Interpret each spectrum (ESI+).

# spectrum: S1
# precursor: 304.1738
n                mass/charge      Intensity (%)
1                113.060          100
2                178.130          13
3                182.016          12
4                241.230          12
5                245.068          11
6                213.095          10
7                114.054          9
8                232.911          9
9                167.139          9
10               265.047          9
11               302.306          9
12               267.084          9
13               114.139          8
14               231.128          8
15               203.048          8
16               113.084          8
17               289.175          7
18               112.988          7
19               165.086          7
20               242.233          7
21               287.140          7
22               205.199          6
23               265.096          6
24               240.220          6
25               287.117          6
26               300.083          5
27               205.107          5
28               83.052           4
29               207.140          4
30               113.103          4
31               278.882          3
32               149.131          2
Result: Ion formula probably C14H26NO6+. This scan alone may not settle the call. Estimated probability 0.71. Eluted at 4.7 min.

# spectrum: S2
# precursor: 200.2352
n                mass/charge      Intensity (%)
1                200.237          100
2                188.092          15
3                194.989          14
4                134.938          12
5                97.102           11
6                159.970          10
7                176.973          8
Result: Ion formula probably C13H30N+. This scan alone may not settle the call. Eluted at 4.8 min.

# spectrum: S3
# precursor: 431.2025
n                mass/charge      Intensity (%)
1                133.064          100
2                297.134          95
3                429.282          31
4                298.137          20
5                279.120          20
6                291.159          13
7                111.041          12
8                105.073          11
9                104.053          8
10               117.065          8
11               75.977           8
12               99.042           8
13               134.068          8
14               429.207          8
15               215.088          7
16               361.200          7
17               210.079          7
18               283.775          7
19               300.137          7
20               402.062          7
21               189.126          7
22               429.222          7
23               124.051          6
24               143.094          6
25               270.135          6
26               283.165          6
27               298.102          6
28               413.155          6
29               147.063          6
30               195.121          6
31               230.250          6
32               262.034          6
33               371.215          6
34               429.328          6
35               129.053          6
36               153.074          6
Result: Ion C24H31O7+, likely [M+H]+ of C24H30O7; structure open. This scan alone may not settle the call. Estimated probability 0.85. Eluted at 4.9 min.

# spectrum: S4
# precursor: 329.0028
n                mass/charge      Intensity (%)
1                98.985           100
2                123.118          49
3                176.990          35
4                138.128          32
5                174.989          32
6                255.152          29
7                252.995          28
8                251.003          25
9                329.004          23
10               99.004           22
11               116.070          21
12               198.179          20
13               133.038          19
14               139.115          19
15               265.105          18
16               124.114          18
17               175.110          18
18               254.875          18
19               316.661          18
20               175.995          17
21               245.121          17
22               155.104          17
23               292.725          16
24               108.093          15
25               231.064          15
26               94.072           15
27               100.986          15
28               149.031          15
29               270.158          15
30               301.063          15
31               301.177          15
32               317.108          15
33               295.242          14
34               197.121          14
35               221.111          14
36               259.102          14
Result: Ion formula probably C10H14KN2O4S2+. This scan alone may not settle the call. Much of the strong signal is not assigned to this ion. Eluted at 4.9 min.

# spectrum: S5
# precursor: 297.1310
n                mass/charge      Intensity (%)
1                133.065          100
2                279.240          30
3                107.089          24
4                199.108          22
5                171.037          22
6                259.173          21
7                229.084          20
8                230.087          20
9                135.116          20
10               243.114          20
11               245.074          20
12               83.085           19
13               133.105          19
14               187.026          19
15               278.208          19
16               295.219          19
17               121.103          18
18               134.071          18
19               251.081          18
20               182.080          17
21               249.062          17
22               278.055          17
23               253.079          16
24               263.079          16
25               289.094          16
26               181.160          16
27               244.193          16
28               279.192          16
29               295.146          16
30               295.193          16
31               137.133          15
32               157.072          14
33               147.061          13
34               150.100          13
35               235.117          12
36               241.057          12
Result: By mass alone: 121.103 C9H13+, 83.085 C6H11+. Eluted at 4.9 min.

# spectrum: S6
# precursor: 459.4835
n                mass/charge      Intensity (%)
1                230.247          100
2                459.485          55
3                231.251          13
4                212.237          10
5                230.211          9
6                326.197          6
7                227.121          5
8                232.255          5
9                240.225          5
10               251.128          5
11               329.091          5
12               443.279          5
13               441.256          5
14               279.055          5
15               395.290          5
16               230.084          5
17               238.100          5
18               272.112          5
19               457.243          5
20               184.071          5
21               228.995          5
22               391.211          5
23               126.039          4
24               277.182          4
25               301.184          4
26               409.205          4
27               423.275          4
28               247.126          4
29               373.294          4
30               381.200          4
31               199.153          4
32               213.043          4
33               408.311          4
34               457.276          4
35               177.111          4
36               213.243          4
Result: Ion formula probably C28H63N2O2+. This scan alone may not settle the call. Estimated probability 0.64. Eluted at 5.0 min.

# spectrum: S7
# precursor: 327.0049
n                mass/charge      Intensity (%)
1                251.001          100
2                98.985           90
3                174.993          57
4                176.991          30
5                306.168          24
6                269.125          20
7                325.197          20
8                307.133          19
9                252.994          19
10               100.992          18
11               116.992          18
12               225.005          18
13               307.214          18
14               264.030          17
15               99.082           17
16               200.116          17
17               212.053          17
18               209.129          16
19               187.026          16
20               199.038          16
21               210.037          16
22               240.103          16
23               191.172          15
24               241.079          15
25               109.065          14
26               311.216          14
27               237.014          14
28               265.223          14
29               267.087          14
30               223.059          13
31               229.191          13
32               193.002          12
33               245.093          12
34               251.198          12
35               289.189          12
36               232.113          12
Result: Ion formula C9H19Cl3O4P+; adduct and structure open. This scan alone may not settle the call. Much of the strong signal is not assigned to this ion. Eluted at 4.9 min.

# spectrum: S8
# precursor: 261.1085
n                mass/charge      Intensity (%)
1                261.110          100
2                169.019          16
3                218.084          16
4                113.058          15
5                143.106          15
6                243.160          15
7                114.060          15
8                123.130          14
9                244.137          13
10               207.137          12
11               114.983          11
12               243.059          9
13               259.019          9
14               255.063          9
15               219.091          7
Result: Ion formula probably C13H18NaO4+. This ion alone may not settle the call. Eluted at 4.7 min.

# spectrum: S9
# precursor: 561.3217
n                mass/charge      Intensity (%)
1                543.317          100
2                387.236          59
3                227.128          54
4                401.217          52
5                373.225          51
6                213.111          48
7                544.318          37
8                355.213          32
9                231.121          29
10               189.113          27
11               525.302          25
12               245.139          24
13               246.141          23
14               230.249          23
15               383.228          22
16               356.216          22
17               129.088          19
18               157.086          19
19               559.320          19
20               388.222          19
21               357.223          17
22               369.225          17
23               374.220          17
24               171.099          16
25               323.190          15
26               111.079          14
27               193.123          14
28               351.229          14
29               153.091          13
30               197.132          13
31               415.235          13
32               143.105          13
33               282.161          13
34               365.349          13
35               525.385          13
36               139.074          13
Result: Losses from the precursor: 2 H2O to 525.302. Main product ions: 543.317 C28H47O10+, 401.217 C20H33O8+, 387.236 C20H35O7+, 227.128 C12H19O4+. Ion formula probably C28H49O11+. Eluted at 4.9 min.

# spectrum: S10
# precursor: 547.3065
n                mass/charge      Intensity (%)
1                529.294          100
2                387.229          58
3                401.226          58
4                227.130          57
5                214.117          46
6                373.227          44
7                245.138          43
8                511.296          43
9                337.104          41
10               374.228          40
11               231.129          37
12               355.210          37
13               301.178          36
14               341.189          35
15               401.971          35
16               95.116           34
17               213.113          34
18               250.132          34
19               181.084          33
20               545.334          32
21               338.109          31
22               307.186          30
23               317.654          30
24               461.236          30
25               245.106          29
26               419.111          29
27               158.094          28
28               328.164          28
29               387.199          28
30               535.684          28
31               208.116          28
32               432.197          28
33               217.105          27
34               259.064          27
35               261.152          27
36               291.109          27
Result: Losses from the precursor: H2O to 529.294. Ranked ion formulas (unconfirmed): C25H49NaO9P+ (87% of fragment height). Eluted at 4.8 min.

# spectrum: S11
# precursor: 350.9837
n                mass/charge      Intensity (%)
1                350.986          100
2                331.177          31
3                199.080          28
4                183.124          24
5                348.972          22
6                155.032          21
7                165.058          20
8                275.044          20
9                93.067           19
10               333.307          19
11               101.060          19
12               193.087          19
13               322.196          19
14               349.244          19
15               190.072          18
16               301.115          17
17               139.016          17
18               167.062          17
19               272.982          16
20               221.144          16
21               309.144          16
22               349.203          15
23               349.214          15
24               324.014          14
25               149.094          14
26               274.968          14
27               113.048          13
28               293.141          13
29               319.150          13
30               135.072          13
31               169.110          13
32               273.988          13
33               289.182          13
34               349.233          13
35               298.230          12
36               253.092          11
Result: Ion formula probably C10H13KN2NaO4S2+. This ion alone may not settle the call. Much of the strong signal is not assigned to this ion. Eluted at 4.9 min.

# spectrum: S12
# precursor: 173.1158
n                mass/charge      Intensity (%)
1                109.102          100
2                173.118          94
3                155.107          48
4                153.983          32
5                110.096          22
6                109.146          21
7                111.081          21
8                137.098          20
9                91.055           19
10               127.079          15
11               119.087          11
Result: Ion C9H17O3+, likely [M+H]+ of C9H16O3; structure open. Estimated probability 0.82. Eluted at 4.7 min.
Ranked candidates for C9H16O3 [M+H]+: Hexacyclonate, O=C(O)CC1(CO)CCCCC1, p=0.13; 5-hydroxy-3,5,7-trimethyloxepan-2-one, CC1CC(C)(O)CC(C)C(=O)O1, p=0.11; CC(O)C1OC2(C)CCCC1O2, p=0.04; none of these, p=0.72

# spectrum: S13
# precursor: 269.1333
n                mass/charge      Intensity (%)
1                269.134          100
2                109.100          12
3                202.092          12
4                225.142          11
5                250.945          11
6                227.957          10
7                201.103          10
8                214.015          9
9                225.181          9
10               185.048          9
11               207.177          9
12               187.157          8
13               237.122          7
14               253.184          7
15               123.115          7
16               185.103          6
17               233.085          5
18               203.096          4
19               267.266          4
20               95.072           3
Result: Losses from the precursor: CO2 to 225.142. Ion formula C12H22NaO5+; adduct and structure open. This ion alone may not settle the call. Eluted at 4.8 min.

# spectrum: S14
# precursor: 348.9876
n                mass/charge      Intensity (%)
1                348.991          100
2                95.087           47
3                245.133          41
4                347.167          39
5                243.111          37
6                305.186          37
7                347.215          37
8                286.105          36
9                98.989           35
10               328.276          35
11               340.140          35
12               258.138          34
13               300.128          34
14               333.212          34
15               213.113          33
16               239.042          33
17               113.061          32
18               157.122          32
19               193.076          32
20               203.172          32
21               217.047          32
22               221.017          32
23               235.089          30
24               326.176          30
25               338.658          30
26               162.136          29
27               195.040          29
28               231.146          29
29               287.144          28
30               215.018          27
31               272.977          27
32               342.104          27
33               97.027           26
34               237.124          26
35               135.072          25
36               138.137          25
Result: Ion formula C9H18Cl3NaO4P+; adduct and structure open. This ion alone may not settle the call. Much of the strong signal is not assigned to this ion. Eluted at 4.9 min.

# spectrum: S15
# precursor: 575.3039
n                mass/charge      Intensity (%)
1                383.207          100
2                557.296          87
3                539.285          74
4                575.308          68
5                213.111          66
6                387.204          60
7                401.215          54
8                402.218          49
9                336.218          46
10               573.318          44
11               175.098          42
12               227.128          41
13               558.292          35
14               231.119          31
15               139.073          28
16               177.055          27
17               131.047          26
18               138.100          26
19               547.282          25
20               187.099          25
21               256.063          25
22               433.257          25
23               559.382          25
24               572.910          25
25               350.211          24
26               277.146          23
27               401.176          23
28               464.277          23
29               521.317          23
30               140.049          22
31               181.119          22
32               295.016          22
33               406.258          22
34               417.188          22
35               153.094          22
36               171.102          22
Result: Losses from the precursor: H2O to 557.296, 2 H2O to 539.285. Ion formula probably C28H47O12+. Eluted at 4.9 min.

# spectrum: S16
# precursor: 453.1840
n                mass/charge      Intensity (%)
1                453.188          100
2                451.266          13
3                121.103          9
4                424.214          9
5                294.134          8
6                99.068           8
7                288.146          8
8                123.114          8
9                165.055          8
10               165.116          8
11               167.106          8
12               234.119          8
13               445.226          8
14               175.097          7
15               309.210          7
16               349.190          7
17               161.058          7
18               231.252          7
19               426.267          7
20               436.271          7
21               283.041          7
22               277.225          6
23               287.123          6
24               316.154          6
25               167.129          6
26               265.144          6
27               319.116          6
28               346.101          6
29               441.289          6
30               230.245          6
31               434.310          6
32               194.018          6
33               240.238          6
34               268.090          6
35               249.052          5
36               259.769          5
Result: Ion formula probably C24H30NaO7+. This ion alone may not settle the call. Eluted at 5.0 min.

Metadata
Source: Homo sapiens
MS platform: maXis
Material: skin swab, lower back
Clinical group: healthy
Time: Week 4
Method: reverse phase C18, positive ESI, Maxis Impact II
Title: Lululemon clothes study
Accession: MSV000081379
